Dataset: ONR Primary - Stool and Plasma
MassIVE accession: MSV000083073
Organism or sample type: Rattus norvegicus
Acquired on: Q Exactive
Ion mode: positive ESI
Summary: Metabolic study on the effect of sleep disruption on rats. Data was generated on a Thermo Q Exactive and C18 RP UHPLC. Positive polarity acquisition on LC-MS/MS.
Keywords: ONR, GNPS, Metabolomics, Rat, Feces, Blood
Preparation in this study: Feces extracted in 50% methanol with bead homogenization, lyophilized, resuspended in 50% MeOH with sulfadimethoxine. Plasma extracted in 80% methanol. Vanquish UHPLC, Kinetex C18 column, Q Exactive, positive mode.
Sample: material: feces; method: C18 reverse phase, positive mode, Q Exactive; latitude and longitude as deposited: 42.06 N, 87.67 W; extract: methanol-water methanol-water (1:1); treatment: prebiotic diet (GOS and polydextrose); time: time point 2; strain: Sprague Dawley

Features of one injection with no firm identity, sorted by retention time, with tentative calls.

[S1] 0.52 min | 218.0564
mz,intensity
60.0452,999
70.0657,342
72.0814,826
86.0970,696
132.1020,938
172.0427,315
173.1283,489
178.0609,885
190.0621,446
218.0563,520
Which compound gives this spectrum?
Precursor loses CO to 190.0621. Best ion formula, uncertain: C10H8N3O3+. This ion alone may not settle the call.

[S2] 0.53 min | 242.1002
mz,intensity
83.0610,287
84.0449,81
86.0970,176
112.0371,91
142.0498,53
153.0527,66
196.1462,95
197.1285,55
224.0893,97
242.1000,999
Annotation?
Precursor loses H2O to 224.0893. Ion formula C9H17NNaO5+; adduct and structure open. Confidence 0.99.

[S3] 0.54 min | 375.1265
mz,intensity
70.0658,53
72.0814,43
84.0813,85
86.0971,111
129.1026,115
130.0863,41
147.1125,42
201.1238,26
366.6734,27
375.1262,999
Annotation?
Low-mass fragments fit 130.0863 C6H12NO2+, 129.1026 C6H13N2O+, 86.0971 C5H12N+, 84.0813 C5H10N+.
